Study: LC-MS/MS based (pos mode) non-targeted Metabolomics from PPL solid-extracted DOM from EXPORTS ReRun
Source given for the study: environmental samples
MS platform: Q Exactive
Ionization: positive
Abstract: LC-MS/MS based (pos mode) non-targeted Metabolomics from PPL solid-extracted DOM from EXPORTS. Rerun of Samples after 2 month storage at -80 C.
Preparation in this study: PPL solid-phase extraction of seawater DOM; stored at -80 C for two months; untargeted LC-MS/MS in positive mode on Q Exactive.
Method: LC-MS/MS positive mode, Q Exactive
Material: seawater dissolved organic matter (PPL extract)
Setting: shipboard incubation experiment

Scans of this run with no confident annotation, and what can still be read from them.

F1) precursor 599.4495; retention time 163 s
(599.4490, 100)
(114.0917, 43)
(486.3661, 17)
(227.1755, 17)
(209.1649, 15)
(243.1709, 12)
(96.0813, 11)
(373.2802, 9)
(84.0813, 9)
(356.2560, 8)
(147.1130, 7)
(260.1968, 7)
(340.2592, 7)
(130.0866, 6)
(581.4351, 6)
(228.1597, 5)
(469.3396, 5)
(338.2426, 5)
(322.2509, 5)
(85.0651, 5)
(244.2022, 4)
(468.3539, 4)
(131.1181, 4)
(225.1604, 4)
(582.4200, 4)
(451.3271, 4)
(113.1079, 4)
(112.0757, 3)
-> Tentative composition C30H59N6O6+.
Peaks: 599.4490 = precursor; 486.3661 = C24H48N5O5+; 469.3396 = C24H45N4O5+; 356.2560 = C18H34N3O4+; 340.2592 = C16H32N6O2+•; 244.2022 = C12H26N3O2+; 243.1709 = C12H23N2O3+; 228.1597 = C12H22NO3+; 227.1755 = C12H23N2O2+; 225.1604 = C12H21N2O2+; 209.1649 = C12H21N2O+; 147.1130 = C6H15N2O2+; 131.1181 = C6H15N2O+; 130.0866 = C6H12NO2+; 114.0917 = C6H12NO+; 113.1079 = C6H13N2+; 112.0757 = C6H10NO+; 96.0813 = C6H10N+; 85.0651 = C5H9O+; 84.0813 = C5H10N+

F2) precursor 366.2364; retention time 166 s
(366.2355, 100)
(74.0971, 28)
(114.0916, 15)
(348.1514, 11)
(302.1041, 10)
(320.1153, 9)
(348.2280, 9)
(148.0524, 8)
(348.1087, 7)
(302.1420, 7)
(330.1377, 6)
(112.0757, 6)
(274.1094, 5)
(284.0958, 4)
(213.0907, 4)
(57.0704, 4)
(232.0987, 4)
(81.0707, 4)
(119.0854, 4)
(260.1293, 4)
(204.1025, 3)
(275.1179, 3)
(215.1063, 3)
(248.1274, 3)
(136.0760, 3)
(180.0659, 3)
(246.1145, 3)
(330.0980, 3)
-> Ion formula C17H33N3NaO4+; adduct and structure open. This ion alone may not settle the call.

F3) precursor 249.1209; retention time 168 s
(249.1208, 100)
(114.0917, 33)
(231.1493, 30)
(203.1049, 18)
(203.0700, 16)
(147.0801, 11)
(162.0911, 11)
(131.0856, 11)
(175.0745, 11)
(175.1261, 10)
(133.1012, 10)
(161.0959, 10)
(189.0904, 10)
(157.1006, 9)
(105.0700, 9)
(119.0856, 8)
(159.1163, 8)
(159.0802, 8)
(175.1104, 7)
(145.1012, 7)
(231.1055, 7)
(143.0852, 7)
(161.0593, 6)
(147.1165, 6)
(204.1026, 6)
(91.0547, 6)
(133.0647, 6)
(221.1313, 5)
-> Low-mass fragments fit 119.0856 C9H11+, 114.0917 C6H12NO+, 105.0700 C8H9+, 91.0547 C7H7+. Formula: undetermined. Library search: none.

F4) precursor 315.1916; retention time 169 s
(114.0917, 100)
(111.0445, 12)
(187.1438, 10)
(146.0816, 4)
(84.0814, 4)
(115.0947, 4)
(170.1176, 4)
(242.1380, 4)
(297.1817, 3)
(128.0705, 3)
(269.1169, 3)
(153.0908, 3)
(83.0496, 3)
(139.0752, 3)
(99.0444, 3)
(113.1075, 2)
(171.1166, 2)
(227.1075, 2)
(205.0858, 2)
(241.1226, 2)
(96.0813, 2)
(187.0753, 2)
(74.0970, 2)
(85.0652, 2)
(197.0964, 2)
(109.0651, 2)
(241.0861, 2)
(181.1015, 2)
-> Likely formula C15H26N2O5 ([M+H]+, ion C15H27N2O5+).
Peaks: 187.1438 = C9H19N2O2+; 146.0816 = C6H12NO3+; 114.0917 = C6H12NO+; 111.0445 = C6H7O2+

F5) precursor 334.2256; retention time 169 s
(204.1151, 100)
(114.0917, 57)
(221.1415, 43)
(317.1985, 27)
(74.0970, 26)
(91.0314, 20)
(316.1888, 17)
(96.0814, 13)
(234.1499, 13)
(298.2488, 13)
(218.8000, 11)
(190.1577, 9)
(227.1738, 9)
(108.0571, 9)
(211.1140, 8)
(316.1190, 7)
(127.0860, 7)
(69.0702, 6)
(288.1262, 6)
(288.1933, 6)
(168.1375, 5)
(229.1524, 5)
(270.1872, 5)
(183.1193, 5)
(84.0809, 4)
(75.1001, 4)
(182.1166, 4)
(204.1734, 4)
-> Losses from the precursor: HCl to 298.2488. Low-mass fragments fit 114.0917 C6H12NO+, 96.0814 C6H10N+, 74.0970 C4H12N+, 69.0702 C5H9+. Formula: undetermined. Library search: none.

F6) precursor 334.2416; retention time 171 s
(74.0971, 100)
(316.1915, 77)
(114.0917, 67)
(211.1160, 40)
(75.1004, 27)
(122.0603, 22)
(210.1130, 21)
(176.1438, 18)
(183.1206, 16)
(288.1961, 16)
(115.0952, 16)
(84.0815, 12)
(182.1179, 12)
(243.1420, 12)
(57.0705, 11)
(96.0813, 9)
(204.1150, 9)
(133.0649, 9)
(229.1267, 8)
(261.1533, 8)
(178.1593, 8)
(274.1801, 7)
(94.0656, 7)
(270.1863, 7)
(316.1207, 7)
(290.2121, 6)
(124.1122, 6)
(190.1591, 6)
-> Low-mass fragments fit 133.0649 C9H9O+, 124.1122 C8H14N+, 122.0603 C7H8NO+, 114.0917 C6H12NO+, 96.0813 C6H10N+, 94.0656 C6H8N+, 84.0815 C5H10N+, 74.0971 C4H12N+. Formula: undetermined. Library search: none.

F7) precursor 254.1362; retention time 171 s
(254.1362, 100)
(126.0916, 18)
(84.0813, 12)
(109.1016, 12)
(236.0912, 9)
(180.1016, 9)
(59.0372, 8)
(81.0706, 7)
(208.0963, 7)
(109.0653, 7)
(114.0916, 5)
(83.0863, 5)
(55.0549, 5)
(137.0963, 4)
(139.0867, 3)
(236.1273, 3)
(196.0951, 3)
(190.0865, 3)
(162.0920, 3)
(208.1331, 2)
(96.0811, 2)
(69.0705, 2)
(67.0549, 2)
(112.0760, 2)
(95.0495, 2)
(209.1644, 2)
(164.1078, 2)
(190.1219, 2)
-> Likely formula C11H21NO4 ([M+Na]+, ion C11H21NNaO4+). This ion alone may not settle the call.
Peaks: 254.1362 = precursor; 236.1273 = C11H19NNaO3+ (H2O lost); 196.0951 = C8H15NNaO3+ (C3H6O lost); 180.1016 = C10H14NO2+ (CH7NaO2 lost); 164.1078 = C10H14NO+ (CH7NaO3 lost); 162.0920 = C10H12NO+ (CH9NaO3 lost); 137.0963 = C9H13O+; 126.0916 = C7H12NO+; 114.0916 = C6H12NO+; 112.0760 = C6H10NO+; 109.1016 = C8H13+; 109.0653 = C7H9O+; 96.0811 = C6H10N+; 95.0495 = C6H7O+; 84.0813 = C5H10N+; 83.0863 = C6H11+; 81.0706 = C6H9+; 69.0705 = C5H9+; 67.0549 = C5H7+; 55.0549 = C4H7+

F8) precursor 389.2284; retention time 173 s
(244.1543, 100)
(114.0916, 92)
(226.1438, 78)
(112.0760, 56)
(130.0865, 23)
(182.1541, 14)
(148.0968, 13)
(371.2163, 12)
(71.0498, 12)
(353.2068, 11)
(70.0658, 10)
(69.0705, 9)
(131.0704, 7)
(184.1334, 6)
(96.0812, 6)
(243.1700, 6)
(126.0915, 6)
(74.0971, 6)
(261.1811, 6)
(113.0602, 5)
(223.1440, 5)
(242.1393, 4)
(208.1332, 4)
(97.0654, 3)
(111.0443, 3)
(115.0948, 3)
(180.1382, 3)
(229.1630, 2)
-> Likely formula C18H32N2O7 ([M+H]+, ion C18H33N2O7+).
Peaks: 261.1811 = C12H25N2O4+; 244.1543 = C12H22NO4+; 226.1438 = C12H20NO3+; 223.1440 = C12H19N2O2+; 184.1334 = C10H18NO2+; 182.1541 = C11H20NO+; 148.0968 = C6H14NO3+; 131.0704 = C6H11O3+; 130.0865 = C6H12NO2+; 126.0915 = C7H12NO+; 114.0916 = C6H12NO+; 113.0602 = C6H9O2+; 112.0760 = C6H10NO+; 96.0812 = C6H10N+; 74.0971 = C4H12N+; 71.0498 = C4H7O+; 70.0658 = C4H8N+; 69.0705 = C5H9+

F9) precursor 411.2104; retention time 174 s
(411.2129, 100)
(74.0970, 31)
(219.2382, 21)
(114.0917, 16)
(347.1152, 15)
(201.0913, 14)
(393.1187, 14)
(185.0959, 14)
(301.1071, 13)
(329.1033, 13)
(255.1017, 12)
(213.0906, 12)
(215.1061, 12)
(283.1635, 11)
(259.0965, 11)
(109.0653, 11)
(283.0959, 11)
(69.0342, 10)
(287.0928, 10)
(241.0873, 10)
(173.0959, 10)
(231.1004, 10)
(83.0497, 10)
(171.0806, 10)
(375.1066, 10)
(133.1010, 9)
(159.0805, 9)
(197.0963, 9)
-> Likely formula C18H32N2O7 ([M+Na]+, ion C18H32N2NaO7+). This ion alone may not settle the call.
Peaks: 411.2129 = precursor; 283.1635 = C12H24N2NaO4+; 259.0965 = C15H15O4+; 255.1017 = C16H15O3+; 241.0873 = C15H13O3+; 231.1004 = C12H16NaO3+; 201.0913 = C13H13O2+; 197.0963 = C14H13O+; 185.0959 = C13H13O+; 173.0959 = C12H13O+; 171.0806 = C12H11O+; 159.0805 = C11H11O+; 133.1010 = C10H13+; 114.0917 = C6H12NO+; 109.0653 = C7H9O+; 83.0497 = C5H7O+; 74.0970 = C4H12N+; 69.0342 = C4H5O+

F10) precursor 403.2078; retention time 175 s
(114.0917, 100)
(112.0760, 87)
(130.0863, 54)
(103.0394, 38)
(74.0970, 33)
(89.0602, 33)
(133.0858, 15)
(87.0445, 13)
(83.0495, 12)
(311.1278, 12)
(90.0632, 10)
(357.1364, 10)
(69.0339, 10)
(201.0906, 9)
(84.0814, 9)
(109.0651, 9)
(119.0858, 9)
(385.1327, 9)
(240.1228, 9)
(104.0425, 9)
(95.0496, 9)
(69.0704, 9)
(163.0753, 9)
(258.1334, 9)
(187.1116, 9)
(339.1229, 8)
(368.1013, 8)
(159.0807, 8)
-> Tentative formulas, best first: C18H31N2O8+ (71% of fragment height). Under C18H31N2O8+: assigned ions: 240.1228 C12H18NO4+, 187.1116 C13H15O+, 163.0753 C10H11O2+, 159.0807 C11H11O+, 133.0858 C6H13O3+, 130.0863 C6H12NO2+, 119.0858 C9H11+, 114.0917 C6H12NO+, 112.0760 C6H10NO+, 109.0651 C7H9O+, 103.0394 C4H7O3+, 95.0496 C6H7O+, 89.0602 C4H9O2+, 87.0445 C4H7O2+, 84.0814 C5H10N+, 83.0495 C5H7O+, 74.0970 C4H12N+, 69.0704 C5H9+, 69.0339 C4H5O+. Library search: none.

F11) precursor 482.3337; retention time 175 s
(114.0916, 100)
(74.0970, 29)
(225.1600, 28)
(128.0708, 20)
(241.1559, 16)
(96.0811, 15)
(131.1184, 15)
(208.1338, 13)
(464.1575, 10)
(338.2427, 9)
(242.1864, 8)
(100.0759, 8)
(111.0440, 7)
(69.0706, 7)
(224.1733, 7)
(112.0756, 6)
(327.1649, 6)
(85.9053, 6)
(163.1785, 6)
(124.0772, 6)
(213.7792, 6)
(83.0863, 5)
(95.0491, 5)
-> Low-mass fragments fit 131.1184 C6H15N2O+, 128.0708 C6H10NO2+, 114.0916 C6H12NO+, 112.0756 C6H10NO+, 111.0440 C6H7O2+, 100.0759 C5H10NO+, 96.0811 C6H10N+, 74.0970 C4H12N+. Tentative formulas, best first: C24H44N5O5+ (71% of fragment height). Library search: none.

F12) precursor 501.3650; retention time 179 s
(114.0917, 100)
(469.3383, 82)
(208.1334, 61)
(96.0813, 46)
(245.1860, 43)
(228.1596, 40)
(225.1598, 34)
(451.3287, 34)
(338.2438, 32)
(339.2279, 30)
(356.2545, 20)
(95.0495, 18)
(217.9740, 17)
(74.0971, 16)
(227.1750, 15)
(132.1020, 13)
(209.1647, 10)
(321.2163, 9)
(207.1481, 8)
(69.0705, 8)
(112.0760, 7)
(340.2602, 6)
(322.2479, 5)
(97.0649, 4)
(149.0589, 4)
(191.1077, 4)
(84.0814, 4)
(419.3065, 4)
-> Tentative composition C25H49N4O6+.
Peaks: 451.3287 = C24H43N4O4+ (CH6O2 lost); 356.2545 = C18H34N3O4+; 340.2602 = C18H34N3O3+; 245.1860 = C12H25N2O3+; 228.1596 = C12H22NO3+; 225.1598 = C12H21N2O2+; 209.1647 = C12H21N2O+; 208.1334 = C12H18NO2+; 132.1020 = C6H14NO2+; 114.0917 = C6H12NO+; 112.0760 = C6H10NO+; 97.0649 = C6H9O+; 96.0813 = C6H10N+; 95.0495 = C6H7O+; 74.0971 = C4H12N+; 69.0705 = C5H9+

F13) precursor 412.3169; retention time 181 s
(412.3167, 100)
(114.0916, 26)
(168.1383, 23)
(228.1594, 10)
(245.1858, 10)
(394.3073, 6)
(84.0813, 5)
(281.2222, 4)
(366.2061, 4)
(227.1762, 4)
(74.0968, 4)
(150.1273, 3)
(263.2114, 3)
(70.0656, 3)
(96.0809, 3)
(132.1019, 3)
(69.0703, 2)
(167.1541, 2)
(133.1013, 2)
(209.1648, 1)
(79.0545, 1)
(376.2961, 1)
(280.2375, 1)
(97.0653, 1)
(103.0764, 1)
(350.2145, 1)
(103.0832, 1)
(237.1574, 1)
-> Tentative composition C22H42N3O4+.
Peaks: 412.3167 = precursor; 394.3073 = C22H40N3O3+ (H2O lost); 376.2961 = C22H38N3O2+ (2 H2O lost); 245.1858 = C12H25N2O3+; 228.1594 = C12H22NO3+; 227.1762 = C12H23N2O2+; 209.1648 = C12H21N2O+; 168.1383 = C10H18NO+; 167.1541 = C10H19N2+; 150.1273 = C10H16N+; 133.1013 = C10H13+; 132.1019 = C6H14NO2+; 114.0916 = C6H12NO+; 96.0809 = C6H10N+; 84.0813 = C5H10N+; 79.0545 = C6H7+; 74.0968 = C4H12N+; 70.0656 = C4H8N+; 69.0703 = C5H9+

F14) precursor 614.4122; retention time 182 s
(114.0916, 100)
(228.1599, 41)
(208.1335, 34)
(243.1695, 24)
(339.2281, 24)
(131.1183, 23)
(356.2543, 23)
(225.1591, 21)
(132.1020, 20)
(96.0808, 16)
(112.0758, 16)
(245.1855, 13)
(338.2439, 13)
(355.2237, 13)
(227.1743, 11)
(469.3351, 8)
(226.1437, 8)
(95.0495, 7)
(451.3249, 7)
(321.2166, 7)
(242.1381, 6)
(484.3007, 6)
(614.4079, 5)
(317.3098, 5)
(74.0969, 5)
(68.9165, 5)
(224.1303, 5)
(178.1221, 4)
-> Low-mass fragments fit 132.1020 C6H14NO2+, 131.1183 C6H15N2O+, 114.0916 C6H12NO+, 112.0758 C6H10NO+, 96.0808 C6H10N+, 95.0495 C6H7O+, 74.0969 C4H12N+. Formula: undetermined. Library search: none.

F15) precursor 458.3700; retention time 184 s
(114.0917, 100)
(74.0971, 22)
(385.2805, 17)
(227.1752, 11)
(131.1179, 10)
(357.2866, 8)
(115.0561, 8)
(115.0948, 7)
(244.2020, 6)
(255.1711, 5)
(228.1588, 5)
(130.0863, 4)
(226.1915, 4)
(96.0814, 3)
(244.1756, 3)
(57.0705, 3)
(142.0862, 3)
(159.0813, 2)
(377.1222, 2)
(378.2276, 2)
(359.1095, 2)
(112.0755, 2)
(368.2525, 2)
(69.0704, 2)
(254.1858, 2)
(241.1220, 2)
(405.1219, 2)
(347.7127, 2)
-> Low-mass fragments fit 131.1179 C6H15N2O+, 114.0917 C6H12NO+, 74.0971 C4H12N+. Formula: undetermined. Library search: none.

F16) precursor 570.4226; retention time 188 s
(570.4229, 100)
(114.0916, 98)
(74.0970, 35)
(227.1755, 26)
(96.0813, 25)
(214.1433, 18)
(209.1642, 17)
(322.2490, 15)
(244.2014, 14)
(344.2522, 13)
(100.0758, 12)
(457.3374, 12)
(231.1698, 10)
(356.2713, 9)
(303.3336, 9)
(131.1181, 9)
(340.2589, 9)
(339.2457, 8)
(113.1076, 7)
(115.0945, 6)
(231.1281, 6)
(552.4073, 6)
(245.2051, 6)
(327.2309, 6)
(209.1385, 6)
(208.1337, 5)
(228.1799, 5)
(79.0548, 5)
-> Likely formula C29H55N5O6 ([M+H]+, ion C29H56N5O6+).
Peaks: 570.4229 = precursor; 322.2490 = C18H32N3O2+; 227.1755 = C12H23N2O2+; 209.1642 = C10H19N5+•; 209.1385 = C9H21O5+; 208.1337 = C12H18NO2+; 131.1181 = C6H15N2O+; 114.0916 = C6H12NO+; 113.1076 = C6H13N2+; 100.0758 = C5H10NO+; 96.0813 = C6H10N+; 79.0548 = C6H7+; 74.0970 = C4H12N+

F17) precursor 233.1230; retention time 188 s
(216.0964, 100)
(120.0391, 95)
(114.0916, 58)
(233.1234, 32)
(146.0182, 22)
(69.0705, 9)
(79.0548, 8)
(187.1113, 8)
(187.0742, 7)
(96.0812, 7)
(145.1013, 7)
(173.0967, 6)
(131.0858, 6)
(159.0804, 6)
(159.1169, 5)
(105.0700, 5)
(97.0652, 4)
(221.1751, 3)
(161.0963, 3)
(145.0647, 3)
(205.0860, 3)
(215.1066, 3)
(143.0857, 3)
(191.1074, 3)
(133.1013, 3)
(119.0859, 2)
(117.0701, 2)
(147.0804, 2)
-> Losses from the precursor: NH3 to 216.0964. Low-mass fragments fit 159.1169 C12H15+, 69.0705 C5H9+. Formula: undetermined. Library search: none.

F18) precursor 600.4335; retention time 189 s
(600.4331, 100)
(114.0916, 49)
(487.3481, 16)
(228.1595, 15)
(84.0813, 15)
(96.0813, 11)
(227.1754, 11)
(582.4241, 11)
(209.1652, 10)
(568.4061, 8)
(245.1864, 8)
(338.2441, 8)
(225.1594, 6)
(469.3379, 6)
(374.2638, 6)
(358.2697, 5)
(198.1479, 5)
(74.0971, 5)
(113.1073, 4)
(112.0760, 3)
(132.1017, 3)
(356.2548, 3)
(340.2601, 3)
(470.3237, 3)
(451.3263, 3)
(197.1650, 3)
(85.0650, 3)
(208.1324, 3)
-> Losses from the precursor: H2O to 582.4241. Low-mass fragments fit 114.0916 C6H12NO+, 113.1073 C6H13N2+, 112.0760 C6H10NO+, 96.0813 C6H10N+, 85.0650 C5H9O+, 84.0813 C5H10N+, 74.0971 C4H12N+. Formula: undetermined. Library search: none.

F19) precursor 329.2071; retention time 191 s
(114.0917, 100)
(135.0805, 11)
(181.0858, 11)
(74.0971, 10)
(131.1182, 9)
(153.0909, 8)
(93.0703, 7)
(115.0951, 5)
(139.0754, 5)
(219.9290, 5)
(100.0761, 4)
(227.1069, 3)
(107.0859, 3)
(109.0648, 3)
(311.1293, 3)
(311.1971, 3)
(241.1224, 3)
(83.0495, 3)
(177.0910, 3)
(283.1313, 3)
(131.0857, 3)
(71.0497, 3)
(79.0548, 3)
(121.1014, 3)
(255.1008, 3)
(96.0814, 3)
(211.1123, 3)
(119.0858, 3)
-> Likely formula C16H28N2O5 ([M+H]+, ion C16H29N2O5+).
Peaks: 181.0858 = C10H13O3+; 153.0909 = C9H13O2+; 139.0754 = C8H11O2+; 135.0805 = C9H11O+; 131.1182 = C6H15N2O+; 114.0917 = C6H12NO+; 93.0703 = C7H9+; 74.0971 = C4H12N+
